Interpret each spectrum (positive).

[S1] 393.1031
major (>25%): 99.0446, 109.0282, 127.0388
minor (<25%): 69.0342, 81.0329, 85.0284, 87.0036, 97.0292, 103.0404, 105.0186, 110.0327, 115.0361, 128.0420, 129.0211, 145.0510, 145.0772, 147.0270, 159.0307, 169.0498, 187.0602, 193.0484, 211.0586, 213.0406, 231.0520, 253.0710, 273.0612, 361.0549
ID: Small ions: 145.0510 C7H5N4+, 127.0388 C6H7O3+, 109.0282 C6H5O2+, 85.0284 C4H5O2+. Retention 301 s.

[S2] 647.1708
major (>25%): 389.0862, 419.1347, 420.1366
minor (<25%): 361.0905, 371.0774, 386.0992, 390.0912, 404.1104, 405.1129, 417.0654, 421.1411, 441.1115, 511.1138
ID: Formula candidates: C29H31N2O15+ 0.12. Retention 363 s.

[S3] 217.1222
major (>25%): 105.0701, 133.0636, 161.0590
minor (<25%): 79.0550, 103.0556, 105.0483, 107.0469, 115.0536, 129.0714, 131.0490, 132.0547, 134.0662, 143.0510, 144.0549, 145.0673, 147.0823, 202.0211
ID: Ion formula C14H17O2+; adduct and structure open. Retention 355 s.
Fragment ions: 79.0550 = C6H7+; 105.0701 = C8H9+; 115.0536 = C9H7+; 131.0490 = C9H7O+ (loss of C5H10O); 161.0590 = C10H9O2+ (loss of C4H8)

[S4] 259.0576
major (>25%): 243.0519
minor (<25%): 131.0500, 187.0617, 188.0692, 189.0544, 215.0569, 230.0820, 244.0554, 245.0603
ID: Ion formula C12H12NaO5+; adduct and structure open. Another ion of the same compound would help confirm this. Some main peaks are unassigned, so the spectrum may be mixed. Retention 287 s.

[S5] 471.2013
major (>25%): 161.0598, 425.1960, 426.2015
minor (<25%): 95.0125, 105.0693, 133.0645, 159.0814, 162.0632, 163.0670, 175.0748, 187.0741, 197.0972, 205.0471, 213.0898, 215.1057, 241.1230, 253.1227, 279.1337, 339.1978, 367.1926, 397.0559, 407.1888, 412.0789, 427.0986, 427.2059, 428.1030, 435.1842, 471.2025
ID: Likely Limonin, CC1(C)OC2CC(=O)OCC23C1CC(=O)C1(C)C3CCC2(C)C(c3ccoc3)OC(=O)C3OC321 or a close isomer (C26H30O8, [M+H]+). A better scan would help confirm this. Retention 331 s.
Structure candidates for C26H30O8 [M+H]+, most likely first: Limonin, CC1(C)OC2CC(=O)OCC23C1CC(=O)C1(C)C3CCC2(C)C(c3ccoc3)OC(=O)C3OC321, p=40%; CC1(C)OC2CCC(=O)OC23C1CC(=O)C1(C)C3CCC2(C)C(c3ccoc3)OC(=O)C3OC321, p=4%; CC1(O)CC2CC(=O)OCC23C1CC(=O)C1(C)C3CCC2(C)C(c3ccoc3)OC(=O)C3OC321, p=3%; other, p=53%
Fragment ions: 95.0125 = C5H3O2+; 105.0693 = C8H9+; 133.0645 = C9H9O+; 161.0598 = C10H9O2+; 175.0748 = C11H11O2+; 215.1057 = C14H15O2+; 241.1230 = C16H17O2+; 253.1227 = C17H17O2+; 425.1960 = C25H29O6+ (loss of CH2O2); 471.2025 = C26H31O8+ (precursor)

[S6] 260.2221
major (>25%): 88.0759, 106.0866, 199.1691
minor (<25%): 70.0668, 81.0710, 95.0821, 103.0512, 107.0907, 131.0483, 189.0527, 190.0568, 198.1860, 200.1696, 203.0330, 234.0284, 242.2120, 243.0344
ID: Likely N,N-bis(2-hydroxyethyl)decanamide, CCCCCCCCCC(=O)N(CCO)CCO (C14H29NO3, [M+H]+). Retention 332 s.
Structure candidates for C14H29NO3 [M+H]+, most likely first: N,N-bis(2-hydroxyethyl)decanamide, CCCCCCCCCC(=O)N(CCO)CCO, p=75%; other, p=25%
Fragment ions: 88.0759 = C4H10NO+; 106.0866 = C4H12NO2+ from *N(CCO)CCO; 198.1860 = C12H24NO+ (loss of C2H6O2); 199.1691 = C12H23O2+ (loss of C2H7NO); 242.2120 = C14H28NO2+ (loss of H2O)

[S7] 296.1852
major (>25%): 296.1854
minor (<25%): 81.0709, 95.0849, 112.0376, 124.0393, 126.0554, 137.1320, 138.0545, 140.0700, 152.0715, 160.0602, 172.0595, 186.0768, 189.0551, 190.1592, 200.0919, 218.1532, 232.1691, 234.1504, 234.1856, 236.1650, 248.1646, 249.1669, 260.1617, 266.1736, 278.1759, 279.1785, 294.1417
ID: C16H26NO4+; most likely C16H25NO4 as [M+H]+. No structure assigned. Retention 298 s.
Structure candidates for C16H25NO4 [M+H]+, most likely first: penicillenol C1, CC=CCCCC(C)C(O)=C1C(=O)C(C(C)O)N(C)C1=O, p=15%; other, p=85%
Fragment ions: 95.0849 = C7H11+; 124.0393 = C6H6NO2+; 126.0554 = C6H8NO2+; 137.1320 = C10H17+; 138.0545 = C7H8NO2+; 140.0700 = C7H10NO2+; 160.0602 = C6H10NO4+; 172.0595 = C7H10NO4+; 186.0768 = C8H12NO4+; 190.1592 = C13H20N+; 200.0919 = C9H14NO4+ (loss of C7H12); 218.1532 = C14H20NO+ (loss of C2H6O3); 232.1691 = C15H22NO+ (loss of CH2O2 + H2O); 234.1856 = C15H24NO+ (loss of CH2O3); 236.1650 = C14H22NO2+ (loss of C2H4O2); 248.1646 = C15H22NO2+ (loss of CH4O2); 278.1759 = C16H24NO3+ (loss of H2O); 296.1854 = C16H26NO4+ (precursor)

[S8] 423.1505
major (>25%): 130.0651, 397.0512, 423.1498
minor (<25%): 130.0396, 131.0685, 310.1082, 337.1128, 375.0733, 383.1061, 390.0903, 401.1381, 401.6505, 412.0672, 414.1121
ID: Small ions: 130.0651 C9H8N+, 130.0396 C7H4N3+. Retention 331 s.

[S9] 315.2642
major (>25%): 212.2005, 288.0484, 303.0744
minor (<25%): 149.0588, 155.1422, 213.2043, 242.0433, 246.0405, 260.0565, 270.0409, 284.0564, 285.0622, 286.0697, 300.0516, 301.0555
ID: Best ion formula, uncertain: C17H35N2O3+. Retention 301 s.
Fragment ions: 155.1422 = C10H19O+; 212.2005 = C13H26NO+

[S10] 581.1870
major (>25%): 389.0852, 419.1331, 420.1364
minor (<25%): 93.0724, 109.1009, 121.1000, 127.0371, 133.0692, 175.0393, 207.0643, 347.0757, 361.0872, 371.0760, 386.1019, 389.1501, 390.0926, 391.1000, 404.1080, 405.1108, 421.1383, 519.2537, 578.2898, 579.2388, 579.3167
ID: Tentatively COc1ccc(-c2oc3c(OC)c(OC)c(OC)c(OC)c3c(=O)c2OC2OC(CO)C(O)C(O)C2O)cc1OC or a related isomer (C27H32O14, [M+H]+). Likely class: Flavonoids. Retention 292 s.
Structure candidates for C27H32O14 [M+H]+, most likely first: COc1ccc(-c2oc3c(OC)c(OC)c(OC)c(OC)c3c(=O)c2OC2OC(CO)C(O)C(O)C2O)cc1OC, p=11%; other, p=89%
Fragment ions: 207.0643 = C11H11O4+; 419.1331 = C21H23O9+

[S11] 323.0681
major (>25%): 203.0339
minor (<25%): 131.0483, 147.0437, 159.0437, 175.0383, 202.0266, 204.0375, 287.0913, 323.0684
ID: [M+H]+ of C16H15ClO5; best candidate, uncertain: CC(C)(Cl)C(O)COc1c2ccoc2cc2oc(=O)ccc12. Retention 351 s.
Structure candidates for C16H15ClO5 [M+H]+, most likely first: CC(C)(Cl)C(O)COc1c2ccoc2cc2oc(=O)ccc12, p=56%; CC(C)(Cl)C(O)COc1coc2cc3oc(=O)ccc3cc12 (in silico), p=3%; other, p=41%
Fragment ions: 147.0437 = C9H7O2+; 159.0437 = C10H7O2+; 203.0339 = C11H7O4+; 287.0913 = C16H15O5+ (loss of HCl); 323.0684 = C16H16ClO5+ (precursor)

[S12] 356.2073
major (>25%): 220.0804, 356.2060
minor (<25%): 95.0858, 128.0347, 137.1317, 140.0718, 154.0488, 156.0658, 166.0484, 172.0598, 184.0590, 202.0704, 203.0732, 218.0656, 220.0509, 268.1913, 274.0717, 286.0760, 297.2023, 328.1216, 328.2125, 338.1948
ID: Precursor loses CO to 328.2125. Small ions: 156.0658 C7H10NO3+, 128.0347 C5H6NO3+, 95.0858 C7H11+. Retention 302 s.

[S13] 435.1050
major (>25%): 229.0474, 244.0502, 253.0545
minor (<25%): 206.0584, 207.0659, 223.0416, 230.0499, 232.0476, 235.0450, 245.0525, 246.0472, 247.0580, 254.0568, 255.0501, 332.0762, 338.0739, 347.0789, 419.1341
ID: Ion formula C22H20NaO8+; adduct and structure open. Retention 305 s.
Fragment ions: 229.0474 = C11H10NaO4+; 244.0502 = C15H9NaO2+•; 247.0580 = C11H12NaO5+

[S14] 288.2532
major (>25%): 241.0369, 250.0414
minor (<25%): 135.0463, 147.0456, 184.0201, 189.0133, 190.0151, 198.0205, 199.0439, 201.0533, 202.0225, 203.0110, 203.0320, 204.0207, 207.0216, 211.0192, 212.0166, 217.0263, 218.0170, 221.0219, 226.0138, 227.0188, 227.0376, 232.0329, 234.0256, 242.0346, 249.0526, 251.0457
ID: Best ion formula, uncertain: C16H34NO3+. Some main peaks are unassigned, so the spectrum may be mixed. Retention 361 s.

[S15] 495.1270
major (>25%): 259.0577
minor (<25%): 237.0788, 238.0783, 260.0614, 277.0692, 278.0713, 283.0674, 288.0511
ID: Best ion formula, uncertain: C24H24NaO10+. Retention 293 s.
Fragment ions: 259.0577 = C12H12NaO5+

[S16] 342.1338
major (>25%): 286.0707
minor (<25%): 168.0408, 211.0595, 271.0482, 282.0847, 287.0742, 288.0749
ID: Best ion formula, uncertain: C19H20NO5+. Retention 358 s.
Fragment ions: 211.0595 = C10H11O5+; 286.0707 = C15H12NO5+ (loss of C4H8)

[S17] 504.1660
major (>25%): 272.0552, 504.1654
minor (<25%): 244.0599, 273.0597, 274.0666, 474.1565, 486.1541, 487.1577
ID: Formula candidates: C23H31NNaO8S+ 0.55. Top candidate: [M+Na]+ of C23H31NO8S. If C23H31NNaO8S+: main product ions: 486.1541 C23H29NNaO7S+, 244.0599 C13H10NO4+. Retention 366 s.

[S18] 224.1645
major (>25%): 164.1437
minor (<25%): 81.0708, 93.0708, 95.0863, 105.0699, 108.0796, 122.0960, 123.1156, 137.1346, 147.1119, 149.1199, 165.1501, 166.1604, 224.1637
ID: Best ion formula, uncertain: C13H22NO2+. This spectrum alone may not be enough to confirm it. Retention 360 s.
Fragment ions: 81.0708 = C6H9+; 93.0708 = C7H9+; 95.0863 = C7H11+; 105.0699 = C8H9+; 122.0960 = C8H12N+; 164.1437 = C11H18N+ (loss of C2H4O2); 224.1637 = C13H22NO2+ (precursor)

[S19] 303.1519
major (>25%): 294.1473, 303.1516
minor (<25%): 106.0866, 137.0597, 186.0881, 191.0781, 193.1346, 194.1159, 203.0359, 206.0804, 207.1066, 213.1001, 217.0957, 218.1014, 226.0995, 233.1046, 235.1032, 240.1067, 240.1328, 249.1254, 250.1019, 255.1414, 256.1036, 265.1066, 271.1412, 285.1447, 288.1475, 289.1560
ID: Small ions: 106.0866 C4H12NO2+. Retention 282 s.

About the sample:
Source given for the study: food metagenome
Mass spectrometer: maXis
Study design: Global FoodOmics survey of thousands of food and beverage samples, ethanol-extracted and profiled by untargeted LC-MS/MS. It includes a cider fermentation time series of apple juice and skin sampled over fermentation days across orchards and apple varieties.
Material: food
Method: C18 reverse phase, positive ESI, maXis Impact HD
Extract: ethanol-water
Dataset: GFOP - Food - Plate1-26;28
MassIVE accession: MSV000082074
